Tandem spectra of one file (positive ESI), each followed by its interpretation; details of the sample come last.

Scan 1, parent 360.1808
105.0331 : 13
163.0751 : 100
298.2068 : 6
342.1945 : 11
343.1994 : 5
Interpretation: [M+NH4]+ of C20H22O5; probably Di(propylene glycol) dibenzoate, CC(COCC(C)OC(=O)c1ccccc1)OC(=O)c1ccccc1 or a near isomer. This scan alone may not settle the call. Retention 6.1 min.
Peak assignments: 105.0331 C7H5O+ | 163.0751 C10H11O2+
Structure candidates for C20H22O5 [M+NH4]+, most likely first: Di(propylene glycol) dibenzoate, CC(COCC(C)OC(=O)c1ccccc1)OC(=O)c1ccccc1 0.41 | 2-(2-benzoyloxypropoxy)propyl benzoate, CC(COC(=O)c1ccccc1)OCC(C)OC(=O)c1ccccc1 0.15 | 2-(1-benzoyloxypropan-2-yloxy)propyl benzoate, CC(COC(=O)c1ccccc1)OC(C)COC(=O)c1ccccc1 0.07 | 3-(3-benzoyloxypropoxy)propyl benzoate, O=C(OCCCOCCCOC(=O)c1ccccc1)c1ccccc1 0.05 | other 0.32

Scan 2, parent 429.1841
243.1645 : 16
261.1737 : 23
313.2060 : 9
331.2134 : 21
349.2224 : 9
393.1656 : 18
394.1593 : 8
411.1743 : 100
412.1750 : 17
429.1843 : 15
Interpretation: Losses from the precursor: H2O to 411.1743, 2 H2O to 393.1656. Retention 6.0 min.

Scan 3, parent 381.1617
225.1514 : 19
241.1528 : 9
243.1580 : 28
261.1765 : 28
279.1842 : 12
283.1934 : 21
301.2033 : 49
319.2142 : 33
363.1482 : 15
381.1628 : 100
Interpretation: Losses from the precursor: H2O to 363.1482, SO3 to 301.2033. Retention 6.0 min.

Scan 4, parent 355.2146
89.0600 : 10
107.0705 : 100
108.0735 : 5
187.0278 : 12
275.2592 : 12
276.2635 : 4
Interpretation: [M+H]+ of C16H34O6S; probably 2-(2-dodecoxyethoxy)ethyl hydrogen sulfate, CCCCCCCCCCCCOCCOCCOS(=O)(=O)O or a near isomer. Class: Organic sulfuric acids and derivatives. Retention 6.0 min.
Peak assignments: 89.0600 C4H9O2+ | 107.0705 C4H11O3+ | 187.0278 C4H11O6S+ | 275.2592 C16H35O3+ (loss of SO3)
Structure candidates for C16H34O6S [M+H]+, most likely first: 2-(2-dodecoxyethoxy)ethyl hydrogen sulfate, CCCCCCCCCCCCOCCOCCOS(=O)(=O)O 0.76 | other 0.24

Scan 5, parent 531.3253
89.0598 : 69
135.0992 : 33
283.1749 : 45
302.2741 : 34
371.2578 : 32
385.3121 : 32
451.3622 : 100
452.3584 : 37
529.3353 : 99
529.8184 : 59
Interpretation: Best ion formula, uncertain: C24H51O10S+. This ion alone may not settle the call. Retention 6.3 min.

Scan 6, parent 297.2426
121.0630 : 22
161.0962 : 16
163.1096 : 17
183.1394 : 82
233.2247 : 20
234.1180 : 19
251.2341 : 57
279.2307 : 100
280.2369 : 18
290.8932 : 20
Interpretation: Ion C18H33O3+, likely [M+H]+ of C18H32O3; structure open. Retention 6.4 min.
Peak assignments: 161.0962 C11H13O+ | 183.1394 C11H19O2+ | 233.2247 C17H29+ (loss of CH2O2 + H2O) | 279.2307 C18H31O2+ (loss of H2O)

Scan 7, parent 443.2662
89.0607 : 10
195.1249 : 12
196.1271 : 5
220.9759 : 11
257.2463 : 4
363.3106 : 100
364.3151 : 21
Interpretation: [M+H]+ of C20H42O8S; probably CCCCCCCCCCCCOCCOCCOCCOCCOS(=O)(=O)O or a near isomer. Retention 6.2 min.
Peak assignments: 89.0607 C4H9O2+ | 195.1249 C8H19O5+ | 257.2463 C16H33O2+ | 363.3106 C20H43O5+ (loss of SO3)
Structure candidates for C20H42O8S [M+H]+, most likely first: CCCCCCCCCCCCOCCOCCOCCOCCOS(=O)(=O)O 0.72 | other 0.28

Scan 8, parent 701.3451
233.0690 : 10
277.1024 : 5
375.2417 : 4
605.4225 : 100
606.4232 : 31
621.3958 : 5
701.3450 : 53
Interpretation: Unassigned. Retention 6.4 min.

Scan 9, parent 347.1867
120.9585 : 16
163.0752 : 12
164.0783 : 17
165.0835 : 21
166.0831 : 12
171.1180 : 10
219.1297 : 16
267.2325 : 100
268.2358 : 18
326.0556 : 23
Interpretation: Best ion formula, uncertain: C18H28NaO5+. This ion alone may not settle the call. Much of the strong signal is not assigned to this ion. Retention 6.0 min.

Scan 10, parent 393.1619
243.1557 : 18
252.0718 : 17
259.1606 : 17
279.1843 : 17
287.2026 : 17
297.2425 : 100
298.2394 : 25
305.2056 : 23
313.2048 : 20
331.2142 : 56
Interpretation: Losses from the precursor: SO3 to 313.2048. Retention 6.0 min.

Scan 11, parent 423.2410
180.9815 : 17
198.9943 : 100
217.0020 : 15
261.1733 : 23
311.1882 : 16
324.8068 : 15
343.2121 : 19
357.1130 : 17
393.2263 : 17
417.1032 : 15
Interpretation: Best ion formula, uncertain: C20H39O7S+. Retention 6.3 min.

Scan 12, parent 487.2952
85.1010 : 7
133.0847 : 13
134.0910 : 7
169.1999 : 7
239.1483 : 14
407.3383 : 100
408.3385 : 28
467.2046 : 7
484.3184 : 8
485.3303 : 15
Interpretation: [M+H]+ of C22H46O9S; a weak lead is C12-alkyl-5-ethoxy-sulfate, CCCCCCCCCCCCOCCOCCOCCOCCOCCOS(=O)(=O)O or something close to it. This scan alone may not settle the call. Retention 6.3 min.
Peak assignments: 85.1010 C6H13+ | 133.0847 C6H13O3+ | 407.3383 C22H47O6+ (loss of SO3)
Structure candidates for C22H46O9S [M+H]+, most likely first: C12-alkyl-5-ethoxy-sulfate, CCCCCCCCCCCCOCCOCCOCCOCCOCCOS(=O)(=O)O 0.69 | other 0.31

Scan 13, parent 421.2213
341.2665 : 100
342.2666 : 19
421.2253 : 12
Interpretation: Ion C18H38NaO7S+, likely [M+Na]+ of C18H38O7S; structure open. Retention 6.1 min.
Peak assignments: 341.2665 C18H38NaO4+ (loss of SO3) | 421.2253 C18H38NaO7S+ precursor
Structure candidates for C18H38O7S [M+Na]+, most likely first: 2-[2-(2-dodecoxyethoxy)ethoxy]ethyl hydrogen sulfate, CCCCCCCCCCCCOCCOCCOCCOS(=O)(=O)O 0.52 | other 0.48

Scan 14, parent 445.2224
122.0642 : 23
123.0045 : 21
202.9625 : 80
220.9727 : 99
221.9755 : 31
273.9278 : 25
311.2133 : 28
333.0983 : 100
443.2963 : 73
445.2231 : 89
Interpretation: Tentatively Docusate, CCCCC(CC)COC(=O)CC(C(=O)OCC(CC)CCCC)S(=O)(=O)O (C20H38O7S, [M+Na]+). Retention 6.3 min.

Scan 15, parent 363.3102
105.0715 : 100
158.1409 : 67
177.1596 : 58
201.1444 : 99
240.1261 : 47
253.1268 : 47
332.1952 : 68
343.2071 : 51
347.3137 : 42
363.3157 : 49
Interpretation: Best ion formula, uncertain: C20H43O5+. This scan alone may not settle the call. Much of the strong signal is not assigned to this ion. Retention 6.2 min.

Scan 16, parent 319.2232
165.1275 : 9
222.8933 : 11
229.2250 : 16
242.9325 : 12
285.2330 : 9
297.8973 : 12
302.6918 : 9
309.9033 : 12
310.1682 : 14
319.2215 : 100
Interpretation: Ion formula C18H32NaO3+; adduct and structure open. This ion alone may not settle the call. Retention 6.4 min.

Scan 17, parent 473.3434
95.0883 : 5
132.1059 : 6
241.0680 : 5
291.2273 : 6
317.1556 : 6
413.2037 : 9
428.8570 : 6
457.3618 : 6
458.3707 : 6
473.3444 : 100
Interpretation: Best ion formula, uncertain: C24H50NaO7+. This ion alone may not settle the call. Retention 6.3 min.

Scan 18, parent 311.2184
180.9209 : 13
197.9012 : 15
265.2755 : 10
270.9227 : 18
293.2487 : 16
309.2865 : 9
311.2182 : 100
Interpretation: Ion formula C16H32NaO4+; adduct and structure open. This ion alone may not settle the call. Retention 6.4 min.

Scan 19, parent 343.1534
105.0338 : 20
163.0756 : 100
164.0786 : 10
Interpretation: Tentatively Di(propylene glycol) dibenzoate, CC(COCC(C)OC(=O)c1ccccc1)OC(=O)c1ccccc1 (C20H22O5, [M+H]+). Retention 6.1 min.
Peak assignments: 105.0338 C7H5O+ | 163.0756 C10H11O2+
Structure candidates for C20H22O5 [M+H]+, most likely first: Di(propylene glycol) dibenzoate, CC(COCC(C)OC(=O)c1ccccc1)OC(=O)c1ccccc1 0.61 | 2-(2-benzoyloxypropoxy)propyl benzoate, CC(COC(=O)c1ccccc1)OCC(C)OC(=O)c1ccccc1 0.11 | 3-(3-benzoyloxypropoxy)propyl benzoate, O=C(OCCCOCCCOC(=O)c1ccccc1)c1ccccc1 0.10 | 2-(1-benzoyloxypropan-2-yloxy)propyl benzoate, CC(COC(=O)c1ccccc1)OC(C)COC(=O)c1ccccc1 0.09 | other 0.09

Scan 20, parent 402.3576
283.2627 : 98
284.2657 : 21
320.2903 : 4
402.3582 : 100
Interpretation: [M]+ of C23H48NO4; a weak lead is 2-hexadecanoyloxyethyl-bis(2-hydroxyethyl)-methylazanium, CCCCCCCCCCCCCCCC(=O)OCC[N+](C)(CCO)CCO or something close to it. Retention 6.1 min.
Peak assignments: 283.2627 C18H35O2+ | 402.3582 C23H48NO4+ precursor
Structure candidates, most likely first: 2-hexadecanoyloxyethyl-bis(2-hydroxyethyl)-methylazanium, CCCCCCCCCCCCCCCC(=O)OCC[N+](C)(CCO)CCO as [M]+ 0.70 | 2-[2-[2-(methylamino)ethoxy]ethoxy]ethyl hexadecanoate, CCCCCCCCCCCCCCCC(=O)OCCOCCOCCNC as [M+H]+ 0.03 | other 0.27

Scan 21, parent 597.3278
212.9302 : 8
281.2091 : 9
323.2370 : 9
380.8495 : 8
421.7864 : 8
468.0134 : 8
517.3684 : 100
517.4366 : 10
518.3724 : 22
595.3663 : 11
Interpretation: [M+Na]+ of C26H54O11S; a weak lead is CCCCCCCCCCCCOCCOCCOCCOCCOCCOCCOCCOS(=O)(=O)O or something close to it. This scan alone may not settle the call. Retention 6.4 min.
Peak assignments: 212.9302 CH2NaO9S+ | 517.3684 C26H54NaO8+ (loss of SO3)
Structure candidates for C26H54O11S [M+Na]+, most likely first: CCCCCCCCCCCCOCCOCCOCCOCCOCCOCCOCCOS(=O)(=O)O 0.61 | other 0.39

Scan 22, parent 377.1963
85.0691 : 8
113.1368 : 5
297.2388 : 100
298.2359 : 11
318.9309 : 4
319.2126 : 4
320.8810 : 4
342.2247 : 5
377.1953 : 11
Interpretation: Ion C16H34NaO6S+, likely [M+Na]+ of C16H34O6S; structure open. This scan alone may not settle the call. Retention 6.0 min.
Peak assignments: 297.2388 C16H34NaO3+ (loss of SO3) | 319.2126 C16H31O6+ (loss of H3NaS) | 377.1953 C16H34NaO6S+ precursor
Structure candidates for C16H34O6S [M+Na]+, most likely first: 2-(2-dodecoxyethoxy)ethyl hydrogen sulfate, CCCCCCCCCCCCOCCOCCOS(=O)(=O)O 0.38 | other 0.62

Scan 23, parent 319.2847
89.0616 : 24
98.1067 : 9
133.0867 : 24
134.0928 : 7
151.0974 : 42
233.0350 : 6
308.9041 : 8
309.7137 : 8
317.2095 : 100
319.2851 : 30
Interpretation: Best ion formula, uncertain: C18H39O4+. Retention 6.1 min.

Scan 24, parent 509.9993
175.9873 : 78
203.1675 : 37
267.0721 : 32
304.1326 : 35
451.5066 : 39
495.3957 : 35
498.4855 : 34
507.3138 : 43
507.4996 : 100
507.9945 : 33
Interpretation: No annotation. Retention 6.4 min.

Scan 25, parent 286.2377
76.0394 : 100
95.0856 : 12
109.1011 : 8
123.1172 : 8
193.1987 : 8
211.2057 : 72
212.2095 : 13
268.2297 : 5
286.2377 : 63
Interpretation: [M+H]+ of C16H31NO3; probably Gly-C14:0, CCCCCCCCCCCCCC(=O)NCC(=O)O or a near isomer. Retention 6.1 min.
Peak assignments: 76.0394 C2H6NO2+ | 95.0856 C7H11+ | 109.1011 C8H13+ | 123.1172 C9H15+ | 211.2057 C14H27O+ (loss of C2H5NO2) | 268.2297 C16H30NO2+ (loss of H2O) | 286.2377 C16H32NO3+ precursor
Structure candidates for C16H31NO3 [M+H]+, most likely first: Gly-C14:0, CCCCCCCCCCCCCC(=O)NCC(=O)O 0.87 | other 0.13

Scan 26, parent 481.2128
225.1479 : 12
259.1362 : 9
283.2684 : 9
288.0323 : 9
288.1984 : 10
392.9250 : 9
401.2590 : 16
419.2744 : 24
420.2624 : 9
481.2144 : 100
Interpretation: Losses from the precursor: SO3 to 401.2590. Retention 6.2 min.

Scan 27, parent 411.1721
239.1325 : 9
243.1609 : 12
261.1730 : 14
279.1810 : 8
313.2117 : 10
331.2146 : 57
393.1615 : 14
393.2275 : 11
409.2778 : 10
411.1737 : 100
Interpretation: Losses from the precursor: H2O to 393.1615, SO3 to 331.2146. Tentative formulas, best first: C23H27N2O3S+ (77% of fragment height). Retention 6.0 min.

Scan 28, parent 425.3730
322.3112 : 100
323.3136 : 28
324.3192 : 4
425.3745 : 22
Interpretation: [M+H]+ of C25H48N2O3; a weak lead is CCCCCCCCC=CCCCCCCCC(=O)NCCC[N+](C)(C)CC(=O)[O-] or something close to it. This scan alone may not settle the call. Retention 6.0 min.
Peak assignments: 322.3112 C21H40NO+ | 425.3745 C25H49N2O3+ precursor
Structure candidates for C25H48N2O3 [M+H]+, most likely first: CCCCCCCCC=CCCCCCCCC(=O)NCCC[N+](C)(C)CC(=O)[O-] 0.64 | other 0.36

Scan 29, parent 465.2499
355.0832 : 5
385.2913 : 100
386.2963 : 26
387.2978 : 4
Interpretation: [M+Na]+ of C20H42O8S; a weak lead is CCCCCCCCCCCCOCCOCCOCCOCCOS(=O)(=O)O or something close to it. Retention 6.2 min.
Peak assignments: 385.2913 C20H42NaO5+ (loss of SO3)
Structure candidates for C20H42O8S [M+Na]+, most likely first: CCCCCCCCCCCCOCCOCCOCCOCCOS(=O)(=O)O 0.61 | other 0.39

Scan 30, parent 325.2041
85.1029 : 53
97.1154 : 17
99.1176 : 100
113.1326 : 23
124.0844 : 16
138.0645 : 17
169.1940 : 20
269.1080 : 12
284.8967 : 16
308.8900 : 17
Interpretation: Low-mass fragments fit 169.1940 C12H25+, 113.1326 C8H17+, 99.1176 C7H15+, 85.1029 C6H13+. Tentative formulas, best first: C19H25N4O+ (60% of fragment height). Retention 6.0 min.

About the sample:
Organism: Homo sapiens
Acquired on: maXis
Preparation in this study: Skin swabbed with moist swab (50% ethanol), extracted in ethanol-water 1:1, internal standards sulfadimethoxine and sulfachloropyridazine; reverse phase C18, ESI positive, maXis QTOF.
Method: C18 reverse phase, ESI positive, maXis
Clinical group: healthy
Material: facial skin swab
Extract: ethanol-water 1:1
Data set: Shiseido skin samples
Repository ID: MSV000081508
